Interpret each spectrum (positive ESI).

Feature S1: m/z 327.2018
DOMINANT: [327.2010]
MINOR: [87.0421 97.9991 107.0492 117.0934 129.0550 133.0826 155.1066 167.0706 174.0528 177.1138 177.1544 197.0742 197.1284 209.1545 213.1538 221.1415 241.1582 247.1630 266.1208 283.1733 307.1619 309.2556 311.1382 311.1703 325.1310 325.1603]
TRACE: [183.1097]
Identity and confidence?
Composition C14H31O8+; not identified further. This scan alone may not settle the call. Observed at 134 s.

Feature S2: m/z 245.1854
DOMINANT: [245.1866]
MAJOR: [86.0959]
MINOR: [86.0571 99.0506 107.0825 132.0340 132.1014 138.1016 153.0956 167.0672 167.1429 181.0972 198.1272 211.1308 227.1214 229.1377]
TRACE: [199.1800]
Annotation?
Ion C12H25N2O3+, likely [M+H]+ of C12H24N2O3; structure open. Observed at 130 s.

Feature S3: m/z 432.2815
DOMINANT: [415.2515 [C18H39O10+ loss of NH3] 432.2815 [C18H42NO10+ precursor]]
MAJOR: [133.0871 [C6H13O3+] 416.2551]
MINOR: [89.0594 [C4H9O2+] 153.0563 165.0733 167.0752 175.1180 177.1101 181.0452 185.0797 [C9H13O4+] 185.1330 [C14H17+] 186.1207 209.0837 221.1412 223.0575 233.0871 246.1481 271.1225 289.1152 299.2123 300.0986 319.6807 328.1983 [C13H30NO8+ loss of C5H12O2] 374.1103 383.1888 430.2562]
What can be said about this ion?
[M+NH4]+ of C18H38O10, probably Nonaethylene glycol, OCCOCCOCCOCCOCCOCCOCCOCCOCCO. This scan alone may not settle the call. Estimated probability 0.76. Observed at 132 s.
Candidates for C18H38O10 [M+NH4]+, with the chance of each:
  Nonaethylene glycol, OCCOCCOCCOCCOCCOCCOCCOCCOCCO, p=76%
  none of these, p=24%

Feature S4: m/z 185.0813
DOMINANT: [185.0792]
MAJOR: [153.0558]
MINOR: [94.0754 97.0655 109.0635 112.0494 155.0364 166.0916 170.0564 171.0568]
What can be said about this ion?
Ion C9H13O4+, likely [M+H]+ of C9H12O4; structure open. Observed at 129 s.

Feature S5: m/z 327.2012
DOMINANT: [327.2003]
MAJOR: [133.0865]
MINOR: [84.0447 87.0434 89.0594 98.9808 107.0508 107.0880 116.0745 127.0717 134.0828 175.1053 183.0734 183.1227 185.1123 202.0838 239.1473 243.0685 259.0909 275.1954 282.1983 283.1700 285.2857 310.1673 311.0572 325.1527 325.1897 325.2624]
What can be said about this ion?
[M+H]+ of C14H30O8; best candidate, uncertain: heptaethylene glycol, OCCOCCOCCOCCOCCOCCOCCO. Observed at 133 s.

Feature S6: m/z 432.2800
DOMINANT: [415.2549 [C18H39O10+ loss of NH3]]
MAJOR: [432.2782 [C18H42NO10+ precursor]]
MINOR: [89.0593 [C4H9O2+] 131.0679 133.0869 [C6H13O3+] 179.0710 [C10H11O3+] 221.1430 227.0853 250.1740 265.1602 266.1817 266.9948 286.1591 298.2029 [C16H28NO4+ loss of C2H14O6] 298.2287 327.2177 371.2267 [C16H35O9+ loss of C2H7NO] 372.2461 416.2317 416.2591]
TRACE: [134.0884 176.1013 185.1281 186.0933 231.1582 [C12H23O4+] 233.0735 293.1442 417.1760]
What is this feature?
Best ion formula, uncertain: C18H42NO10+. This ion alone may not settle the call. Estimated probability 0.84. Observed at 133 s.

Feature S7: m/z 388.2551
DOMINANT: [371.2268 [C20H32N2NaO3+ loss of NH3]]
MINOR: [89.0585 99.0050 [C2H4NaO3+] 133.0833 134.0898 159.0779 [C9H12NaO+] 167.0413 [C5H8N2NaO3+] 174.0671 177.0861 177.1096 179.0678 [C8H12NaO3+] 191.1405 [C11H20NaO+ loss of C9H15N3O2] 207.1198 213.0926 221.1437 237.1173 254.1546 [C17H20NO+ loss of C3H15N2NaO2] 307.0989 312.1226 327.0424 358.2266 371.1790 372.2342 386.2237 388.2532 [C20H35N3NaO3+ precursor]]
TRACE: [175.1089 [C10H16NaO+] 194.0754 344.2179 [C19H31NNaO3+ loss of CH4N2]]
Best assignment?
Best ion formula, uncertain: C20H35N3NaO3+. This scan alone may not settle the call. Estimated probability 0.79. Observed at 127 s.
Candidates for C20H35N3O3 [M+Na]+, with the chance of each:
  CCOC(=O)N1CCCC(N2CCC(C(=O)NC3(C)CCC3)CC2)CC1, p=12%
  C14:0 N-Acyl Histidine, CCCCCCCCCCCCCC(=O)NC(Cc1cnc[nH]1)C(=O)O, p=4%
  none of these, p=84%

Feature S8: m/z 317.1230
DOMINANT: [197.0814 [C10H13O4+ loss of C4H8O4] 209.0831 281.1036 [C14H17O6+ loss of 2 H2O]]
MAJOR: [149.0592 [C9H9O2+ loss of C5H12O6] 194.0551 227.0925 [C11H15O5+ loss of C3H6O3] 317.1202 [C14H21O8+ precursor]]
MINOR: [102.0930 107.0864 [C8H11+] 115.0397 [C5H7O3+] 167.0712 [C9H11O3+ loss of C5H10O5] 181.0857 [C10H13O3+ loss of C4H8O5] 182.0671 185.0819 [C9H13O4+ loss of C5H8O4] 187.1055 189.0541 [C11H9O3+ loss of C3H12O5] 191.0692 [C11H11O3+ loss of C3H10O5] 195.0606 201.1243 210.0842 220.0713 235.1003 237.0823 251.0899 [C13H15O5+ loss of CH6O3] 263.0954 282.0965 299.1123 [C14H19O7+ loss of H2O] 300.1097]
What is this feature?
Composition C14H21O8+; not identified further. May be an in-source fragment. Estimated probability 1.00. Observed at 134 s.

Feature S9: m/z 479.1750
DOMINANT: [185.0812 [C9H13O4+] 227.0918 [C11H15O5+] 281.1053]
MAJOR: [197.0821 [C10H13O4+] 209.0816 [C11H13O4+]]
MINOR: [89.0582 133.0875 167.0702 [C9H11O3+] 170.0577 178.0620 186.0871 188.0666 194.0584 195.0686 204.0838 210.0839 221.0796 [C12H13O4+] 235.1044 251.0956 252.0951 263.0896 [C14H15O5+] 299.1116 [C14H19O7+ loss of C6H12O6] 311.1108 [C15H19O7+ loss of C5H12O6] 317.1219 [C14H21O8+ loss of C6H10O5] 415.2574 460.2821 476.3061 477.3131]
Identity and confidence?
[M+H]+ of C20H30O13; probably Kelampayoside A, COc1cc(OC2OC(COC3OCC(O)(CO)C3O)C(O)C(O)C2O)cc(OC)c1OC or a near isomer. Likely class: Organooxygen compounds. Estimated probability 0.85. Observed at 134 s.
Candidates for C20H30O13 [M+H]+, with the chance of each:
  Kelampayoside A, COc1cc(OC2OC(COC3OCC(O)(CO)C3O)C(O)C(O)C2O)cc(OC)c1OC, p=23%
  COc1cc(OC2OC(COC3OCC(O)C(O)C3O)C(O)C(O)C2O)cc(OC)c1OC, p=3%
  none of these, p=74%

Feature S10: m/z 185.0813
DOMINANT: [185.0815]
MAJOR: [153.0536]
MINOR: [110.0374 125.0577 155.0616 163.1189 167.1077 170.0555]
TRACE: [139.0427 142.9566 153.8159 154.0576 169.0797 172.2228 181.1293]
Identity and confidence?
Composition C9H13O4+; not identified further. This scan alone may not settle the call. Observed at 130 s.

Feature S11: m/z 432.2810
DOMINANT: [415.2511 [C18H39O10+ loss of NH3]]
MAJOR: [432.2811 [C18H42NO10+ precursor]]
MINOR: [89.0612 116.0682 133.0865 [C6H13O3+] 141.0917 [C8H13O2+] 148.0663 153.0945 158.0798 [C7H12NO3+] 175.0449 177.1120 [C8H17O4+] 183.1125 187.0977 [C9H15O4+] 201.1243 209.0788 [C11H13O4+] 214.0175 229.0818 239.1248 256.1305 268.0930 286.1503 [C10H24NO8+ loss of C8H18O2] 310.2034 316.1246 328.2090 [C17H30NO5+ loss of CH12O5] 357.2025 416.2523 417.2135 417.2588]
What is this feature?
Best ion formula, uncertain: C18H42NO10+. This ion alone may not settle the call. Estimated probability 0.57. Observed at 134 s.

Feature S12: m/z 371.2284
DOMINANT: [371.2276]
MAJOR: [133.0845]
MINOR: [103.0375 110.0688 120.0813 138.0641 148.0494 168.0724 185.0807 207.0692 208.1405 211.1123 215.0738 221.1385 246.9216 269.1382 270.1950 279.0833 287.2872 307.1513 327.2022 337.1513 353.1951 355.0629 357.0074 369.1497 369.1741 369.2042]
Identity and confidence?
Small ions: 120.0813 C8H10N+, 103.0375 C4H7O3+. Observed at 134 s.

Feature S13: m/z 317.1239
DOMINANT: [209.0796 [C11H13O4+ loss of C3H8O4] 227.0909 [C11H15O5+ loss of C3H6O3] 281.1029 [C14H17O6+ loss of 2 H2O]]
MAJOR: [197.0787 201.1230 251.0922 [C13H15O5+ loss of CH6O3] 263.0961 299.1151]
MINOR: [107.0408 117.0714 123.0427 [C7H7O2+ loss of C7H14O6] 140.0817 143.1093 149.0605 [C9H9O2+ loss of C5H12O6] 159.1100 167.0743 178.0610 181.0880 182.0568 183.0634 [C9H11O4+ loss of C5H10O4] 192.1031 194.0599 195.0601 255.1165 257.2422 283.1663 299.1692 301.0758]
What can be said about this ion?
Best ion formula, uncertain: C14H21O8+. This scan alone may not settle the call. Estimated probability 0.80. Observed at 132 s.

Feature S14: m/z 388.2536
DOMINANT: [371.2274 [C20H32N2NaO3+ loss of NH3]]
MINOR: [83.0487 [C5H7O+] 89.0575 97.0291 [C5H5O2+] 133.0829 177.1104 265.1740 283.1721 372.2284]
TRACE: [86.0936 95.0470 [C4H8NaO+] 137.0588 [C8H9O2+] 155.1031 [C7H16NaO2+] 178.1166 210.0784 211.1326 214.1379 217.1171 269.1609 297.0944 319.0672 329.1731 330.2081 333.1165 353.1734 372.1731 373.2444 386.7029]
What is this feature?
Best ion formula, uncertain: C20H35N3NaO3+. This scan alone may not settle the call. Estimated probability 0.78. Observed at 130 s.
Candidates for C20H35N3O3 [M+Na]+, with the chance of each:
  CCOC(=O)N1CCCC(N2CCC(C(=O)NC3(C)CCC3)CC2)CC1, p=12%
  C14:0 N-Acyl Histidine, CCCCCCCCCCCCCC(=O)NC(Cc1cnc[nH]1)C(=O)O, p=4%
  none of these, p=84%

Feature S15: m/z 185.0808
DOMINANT: [185.0804 [C9H13O4+ precursor]]
MAJOR: [153.0556 [C8H9O3+ loss of CH4O]]
MINOR: [95.0150 125.0578 154.0615 163.1212 170.0498]
TRACE: [138.0338 144.9136 153.1665 154.0865 161.9678 167.1012 168.0650 168.1098]
What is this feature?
Ion C9H13O4+, likely [M+H]+ of C9H12O4; structure open. This scan alone may not settle the call. Estimated probability 0.82. Observed at 131 s.
Candidates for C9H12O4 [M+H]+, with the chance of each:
  3,4,5-Trimethoxyphenol, COc1cc(O)cc(OC)c1OC, p=29%
  3,5-dimethoxy-4-methylbenzene-1,2-diol, COc1cc(O)c(O)c(OC)c1C, p=7%
  none of these, p=64%

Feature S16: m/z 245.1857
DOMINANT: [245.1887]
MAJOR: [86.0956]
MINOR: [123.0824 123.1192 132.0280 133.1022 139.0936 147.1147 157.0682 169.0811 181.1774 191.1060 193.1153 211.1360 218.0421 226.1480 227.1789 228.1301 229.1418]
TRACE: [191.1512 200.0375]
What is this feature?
Small ions: 86.0956 C5H12N+. Observed at 129 s.

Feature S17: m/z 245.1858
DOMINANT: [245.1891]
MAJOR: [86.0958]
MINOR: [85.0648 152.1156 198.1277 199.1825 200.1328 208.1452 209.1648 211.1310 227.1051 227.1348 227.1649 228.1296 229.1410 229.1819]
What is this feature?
Losses from the precursor: 2 H2O to 209.1648. Small ions: 86.0958 C5H12N+. Observed at 128 s.

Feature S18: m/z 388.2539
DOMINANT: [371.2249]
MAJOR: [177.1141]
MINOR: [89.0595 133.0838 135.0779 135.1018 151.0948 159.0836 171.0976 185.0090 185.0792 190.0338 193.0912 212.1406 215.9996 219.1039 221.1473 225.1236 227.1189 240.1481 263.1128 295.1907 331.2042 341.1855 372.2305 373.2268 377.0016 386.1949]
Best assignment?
Best ion formula, uncertain: C20H35N3NaO3+. This scan alone may not settle the call. Observed at 129 s.

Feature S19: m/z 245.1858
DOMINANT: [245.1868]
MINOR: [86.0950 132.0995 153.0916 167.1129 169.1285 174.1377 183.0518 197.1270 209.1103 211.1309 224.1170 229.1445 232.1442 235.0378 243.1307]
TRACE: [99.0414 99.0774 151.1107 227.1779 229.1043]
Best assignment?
Composition C12H25N2O3+; not identified further. This scan alone may not settle the call. Observed at 131 s.

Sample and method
Sample origin: Homo sapiens
MS platform: maXis
Preparation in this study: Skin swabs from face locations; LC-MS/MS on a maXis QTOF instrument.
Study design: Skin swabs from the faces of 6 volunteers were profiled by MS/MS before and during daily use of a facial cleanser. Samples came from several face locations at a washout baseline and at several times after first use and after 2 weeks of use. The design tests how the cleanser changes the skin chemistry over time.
Treatment: Colgate facial cleanser
Time: day 1, 0 hours after first use
Material: facial skin swab
Project: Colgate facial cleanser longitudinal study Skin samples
Keywords: Facial cleanser, skin, temporal
